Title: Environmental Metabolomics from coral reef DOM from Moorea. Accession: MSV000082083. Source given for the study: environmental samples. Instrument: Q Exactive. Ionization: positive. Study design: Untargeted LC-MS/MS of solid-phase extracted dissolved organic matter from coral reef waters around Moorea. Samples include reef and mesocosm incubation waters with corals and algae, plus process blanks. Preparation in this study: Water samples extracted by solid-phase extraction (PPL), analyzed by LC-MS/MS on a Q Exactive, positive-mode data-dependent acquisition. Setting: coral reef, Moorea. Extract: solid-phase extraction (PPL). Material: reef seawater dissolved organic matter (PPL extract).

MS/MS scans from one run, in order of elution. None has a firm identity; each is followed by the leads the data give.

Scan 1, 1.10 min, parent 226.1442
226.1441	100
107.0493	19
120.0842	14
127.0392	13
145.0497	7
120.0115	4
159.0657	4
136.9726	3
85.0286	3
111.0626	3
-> Low-mass fragments fit 127.0392 C6H7O3+, 107.0493 C7H7O+, 85.0286 C4H5O2+.

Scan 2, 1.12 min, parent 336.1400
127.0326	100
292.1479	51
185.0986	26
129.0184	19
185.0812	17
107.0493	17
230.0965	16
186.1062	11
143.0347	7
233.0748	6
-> Low-mass fragments fit 129.0184 C5H5O4+, 107.0493 C7H7O+.

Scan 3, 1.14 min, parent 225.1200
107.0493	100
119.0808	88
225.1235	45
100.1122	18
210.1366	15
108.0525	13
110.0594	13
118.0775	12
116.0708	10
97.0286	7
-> Low-mass fragments fit 116.0708 C5H10NO2+, 100.1122 C6H14N+.

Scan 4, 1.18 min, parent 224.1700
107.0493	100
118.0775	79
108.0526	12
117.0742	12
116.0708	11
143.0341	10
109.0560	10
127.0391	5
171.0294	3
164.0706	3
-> No confident match or formula.

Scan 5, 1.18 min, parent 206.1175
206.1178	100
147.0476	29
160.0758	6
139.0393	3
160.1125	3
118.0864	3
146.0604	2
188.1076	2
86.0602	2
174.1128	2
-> Ion formula C12H16NO2+; adduct and structure open.

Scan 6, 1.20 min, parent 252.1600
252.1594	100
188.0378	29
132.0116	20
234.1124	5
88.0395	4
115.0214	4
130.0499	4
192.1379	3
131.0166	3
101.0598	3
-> Ion formula probably C14H22NO3+. A better scan would help confirm this.

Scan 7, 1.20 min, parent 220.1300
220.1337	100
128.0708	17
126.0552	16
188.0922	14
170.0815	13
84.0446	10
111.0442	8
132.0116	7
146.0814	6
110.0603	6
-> Ranked ion formulas (unconfirmed): C8H18N3O4+ (score 0.59, explains 71%). The first would be C8H17N3O4 as [M+H]+. Assuming C8H18N3O4+: peaks explained: 146.0814 C6H12NO3+, 128.0708 C6H10NO2+, 126.0552 C6H8NO2+, 111.0442 C6H7O2+, 110.0603 C6H8NO+, 84.0446 C4H6NO+.

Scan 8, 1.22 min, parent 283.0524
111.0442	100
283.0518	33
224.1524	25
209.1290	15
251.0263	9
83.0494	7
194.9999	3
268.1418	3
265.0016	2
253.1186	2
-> Ranked ion formulas (unconfirmed): C17H12ClO2+ (score 0.78, explains 47%). Assuming C17H12ClO2+: fragments: 251.0263 C16H8ClO+, 111.0442 C6H7O2+, 83.0494 C5H7O+.

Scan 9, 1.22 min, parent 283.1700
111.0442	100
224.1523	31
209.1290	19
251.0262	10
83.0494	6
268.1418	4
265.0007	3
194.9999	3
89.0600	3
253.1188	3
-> Low-mass fragments fit 111.0442 C6H7O2+, 83.0494 C5H7O+.

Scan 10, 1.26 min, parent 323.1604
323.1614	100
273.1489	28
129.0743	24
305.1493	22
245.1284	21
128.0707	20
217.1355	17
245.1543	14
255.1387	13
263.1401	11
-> Likely calcium adduct ion: CaC16H29NOS+.

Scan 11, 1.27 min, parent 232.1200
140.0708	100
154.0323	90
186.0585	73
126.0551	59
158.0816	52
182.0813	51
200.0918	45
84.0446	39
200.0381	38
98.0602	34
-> Low-mass fragments fit 158.0816 C7H12NO3+, 140.0708 C7H10NO2+, 126.0551 C6H8NO2+, 98.0602 C5H8NO+, 84.0446 C4H6NO+. Commonly read as 84.0446 (glutamate or glutamine fragment), though other structures fit.

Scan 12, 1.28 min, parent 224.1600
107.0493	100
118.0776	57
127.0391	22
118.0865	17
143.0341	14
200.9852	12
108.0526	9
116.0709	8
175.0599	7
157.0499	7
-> Low-mass fragments fit 118.0865 C5H12NO2+.

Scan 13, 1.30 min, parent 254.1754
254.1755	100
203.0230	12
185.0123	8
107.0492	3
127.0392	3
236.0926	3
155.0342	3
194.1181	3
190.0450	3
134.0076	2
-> Ion formula probably C14H24NO3+. A better scan would help confirm this.

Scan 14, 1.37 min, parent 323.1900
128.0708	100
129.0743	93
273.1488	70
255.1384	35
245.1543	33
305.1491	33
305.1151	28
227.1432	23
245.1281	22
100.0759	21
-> Low-mass fragments fit 100.0759 C5H10NO+.

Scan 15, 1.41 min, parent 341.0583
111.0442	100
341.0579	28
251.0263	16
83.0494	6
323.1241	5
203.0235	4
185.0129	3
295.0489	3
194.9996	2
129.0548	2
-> Low-mass fragments fit 111.0442 C6H7O2+, 83.0494 C5H7O+.

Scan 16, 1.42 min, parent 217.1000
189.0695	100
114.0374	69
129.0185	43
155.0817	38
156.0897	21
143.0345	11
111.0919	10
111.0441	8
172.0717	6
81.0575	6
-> Losses from the precursor: C2H4 to 189.0695. Low-mass fragments fit 155.0817 C7H11N2O2+, 111.0919 C6H11N2+, 111.0441 C6H7O2+.

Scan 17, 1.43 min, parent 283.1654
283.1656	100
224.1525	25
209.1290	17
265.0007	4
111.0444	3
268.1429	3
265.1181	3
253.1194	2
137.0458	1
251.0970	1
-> Ion formula probably C14H23N2O4+.
Assigned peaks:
- 283.1656: C14H23N2O4+ (precursor)
- 268.1429: C13H20N2O4+•
- 253.1194: C12H17N2O4+
- 224.1525: C12H20N2O2+•
- 209.1290: C11H17N2O2+
- 111.0444: C6H7O2+

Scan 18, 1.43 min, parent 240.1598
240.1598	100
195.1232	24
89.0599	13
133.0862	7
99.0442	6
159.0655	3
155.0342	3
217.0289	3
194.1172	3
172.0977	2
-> Ion formula probably C13H22NO3+. A better scan would help confirm this.

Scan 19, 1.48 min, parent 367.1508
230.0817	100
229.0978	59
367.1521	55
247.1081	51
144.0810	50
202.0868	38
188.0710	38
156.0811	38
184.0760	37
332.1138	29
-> Losses from the precursor: H2O + NH3 to 332.1138. Ranked ion formulas (unconfirmed): C17H23N2O7+ (score 0.85, explains 96%). The first would be C17H22N2O7 as [M+H]+. Assuming C17H23N2O7+: assigned ions: 332.1138 C17H18NO6+, 247.1081 C13H15N2O3+, 230.0817 C13H12NO3+, 229.0978 C13H13N2O2+, 202.0868 C12H12NO2+, 188.0710 C11H10NO2+, 184.0760 C12H10NO+, 156.0811 C11H10N+, 144.0810 C10H10N+.

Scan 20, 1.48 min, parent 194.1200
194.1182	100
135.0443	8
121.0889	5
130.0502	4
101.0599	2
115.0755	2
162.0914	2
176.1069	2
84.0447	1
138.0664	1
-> C11H16NO2+; most likely C11H15NO2 as [M+H]+. No structure assigned.
Assigned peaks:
- 194.1182: C11H16NO2+ (precursor)
- 176.1069: C11H14NO+
- 162.0914: C10H12NO+
- 135.0443: C8H7O2+
- 121.0889: C8H11N+•
- 115.0755: C6H11O2+
- 101.0599: C5H9O2+
- 84.0447: C4H6NO+

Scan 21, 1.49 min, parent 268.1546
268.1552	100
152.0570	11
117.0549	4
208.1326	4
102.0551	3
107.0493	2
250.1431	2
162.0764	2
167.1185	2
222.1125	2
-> Ion formula C14H22NO4+; adduct and structure open.
Assigned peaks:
- 268.1552: C14H22NO4+ (precursor)
- 250.1431: C14H20NO3+
- 222.1125: C12H16NO3+
- 208.1326: C12H18NO2+
- 162.0764: C6H12NO4+
- 117.0549: C5H9O3+
- 107.0493: C7H7O+
- 102.0551: C4H8NO2+

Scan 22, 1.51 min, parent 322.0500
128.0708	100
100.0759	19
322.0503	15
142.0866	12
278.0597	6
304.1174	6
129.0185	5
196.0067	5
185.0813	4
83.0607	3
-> Low-mass fragments fit 100.0759 C5H10NO+. Ranked ion formulas (unconfirmed): C13H12N3O5S+ (score 0.32, explains 85%).

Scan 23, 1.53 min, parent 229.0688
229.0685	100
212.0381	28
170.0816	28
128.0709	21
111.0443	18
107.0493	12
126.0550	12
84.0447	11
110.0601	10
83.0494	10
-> Low-mass fragments fit 126.0550 C6H8NO2+, 110.0601 C6H8NO+, 84.0447 C4H6NO+, 83.0494 C5H7O+. Commonly read as 84.0447 (glutamate or glutamine fragment), though other structures fit.

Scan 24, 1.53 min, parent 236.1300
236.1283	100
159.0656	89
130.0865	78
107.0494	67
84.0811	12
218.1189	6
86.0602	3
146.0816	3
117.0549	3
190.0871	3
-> C13H18NO3+; most likely C13H17NO3 as [M+H]+. No structure assigned.
Assigned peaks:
- 236.1283: C13H18NO3+ (precursor)
- 130.0865: C6H12NO2+
- 107.0494: C7H7O+
- 84.0811: C5H10N+

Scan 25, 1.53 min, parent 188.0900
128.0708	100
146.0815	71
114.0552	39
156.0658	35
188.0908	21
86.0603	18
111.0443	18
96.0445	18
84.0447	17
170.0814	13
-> C8H14NO4+; most likely C8H13NO4 as [M+H]+. No structure assigned.
Assigned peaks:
- 188.0908: C8H14NO4+ (precursor)
- 170.0814: C8H12NO3+
- 156.0658: C7H10NO3+
- 146.0815: C6H12NO3+
- 128.0708: C6H10NO2+
- 114.0552: C5H8NO2+
- 111.0443: C6H7O2+
- 96.0445: C5H6NO+
- 86.0603: C4H8NO+
- 84.0447: C4H6NO+

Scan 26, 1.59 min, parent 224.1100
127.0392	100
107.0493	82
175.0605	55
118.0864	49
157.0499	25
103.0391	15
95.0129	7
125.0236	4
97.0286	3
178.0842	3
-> Low-mass fragments fit 107.0493 C7H7O+.

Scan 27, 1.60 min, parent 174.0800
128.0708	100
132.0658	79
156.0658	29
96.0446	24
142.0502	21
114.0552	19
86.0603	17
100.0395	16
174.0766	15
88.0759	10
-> Not annotated.

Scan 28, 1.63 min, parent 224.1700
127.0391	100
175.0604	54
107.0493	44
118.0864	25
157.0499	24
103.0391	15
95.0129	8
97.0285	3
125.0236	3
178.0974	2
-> Unassigned.

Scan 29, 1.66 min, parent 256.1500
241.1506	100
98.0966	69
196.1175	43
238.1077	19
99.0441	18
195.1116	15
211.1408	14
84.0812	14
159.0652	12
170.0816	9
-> Low-mass fragments fit 98.0966 C6H12N+, 84.0812 C5H10N+.

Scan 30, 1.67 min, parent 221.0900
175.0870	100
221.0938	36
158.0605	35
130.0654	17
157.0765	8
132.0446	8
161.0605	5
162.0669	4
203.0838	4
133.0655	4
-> C11H13N2O3+; most likely C11H12N2O3 as [M+H]+. No structure assigned. Likely class: Carboxylic acids and derivatives.
Assigned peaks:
- 221.0938: C11H13N2O3+ (precursor)
- 175.0870: C10H11N2O+
- 161.0605: C10H9O2+
- 158.0605: C10H8NO+
- 157.0765: C10H9N2+
- 132.0446: C8H6NO+
- 130.0654: C9H8N+
Structure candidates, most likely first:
- Oxindolylalanine, NC(CC1C(=O)Nc2ccccc21)C(=O)O as [M+H]+, p=0.10
- 2-hydroxy-tryptophan, NC(Cc1c(O)[nH]c2ccccc12)C(=O)O as [M+H]+, p=0.06
- NC(Cc1cccc(CC(=O)NO)c1)C(=O)O as [M+H-H2O]+, p=0.03
- something else, p=0.81

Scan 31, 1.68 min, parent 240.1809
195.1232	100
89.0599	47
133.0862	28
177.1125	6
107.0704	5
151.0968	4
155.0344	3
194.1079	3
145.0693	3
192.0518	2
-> [M+NH4]+ of C10H22O5, probably 3,6,9,12-Tetraoxatetradecan-1-ol, CCOCCOCCOCCOCCO.
Assigned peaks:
- 195.1232: C8H19O5+
- 177.1125: C8H17O4+
- 151.0968: C6H15O4+ from *OCCOCCOCCO
- 107.0704: C4H11O3+ from *OCCOCCO
- 89.0599: C4H9O2+
Structure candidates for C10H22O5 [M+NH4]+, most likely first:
- 3,6,9,12-Tetraoxatetradecan-1-ol, CCOCCOCCOCCOCCO, p=0.72
- something else, p=0.28

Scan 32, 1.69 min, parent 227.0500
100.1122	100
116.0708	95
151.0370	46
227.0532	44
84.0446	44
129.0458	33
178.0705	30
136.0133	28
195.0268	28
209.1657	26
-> Low-mass fragments fit 84.0446 C4H6NO+. Commonly read as 84.0446 (glutamate or glutamine fragment), though other structures fit.

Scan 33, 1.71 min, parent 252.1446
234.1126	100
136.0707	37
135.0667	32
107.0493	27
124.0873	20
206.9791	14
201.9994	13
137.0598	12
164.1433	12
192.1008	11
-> Ion formula probably C10H22NO6+. A better scan would help confirm this.

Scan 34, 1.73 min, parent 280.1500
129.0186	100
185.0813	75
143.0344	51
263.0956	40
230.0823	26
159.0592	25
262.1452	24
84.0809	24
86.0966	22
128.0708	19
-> Low-mass fragments fit 128.0708 C6H10NO2+, 86.0966 C5H12N+, 84.0809 C5H10N+. Commonly read as 86.0966 (leucine or isoleucine immonium), 84.0809 (lysine or pipecolate immonium), though other structures fit.
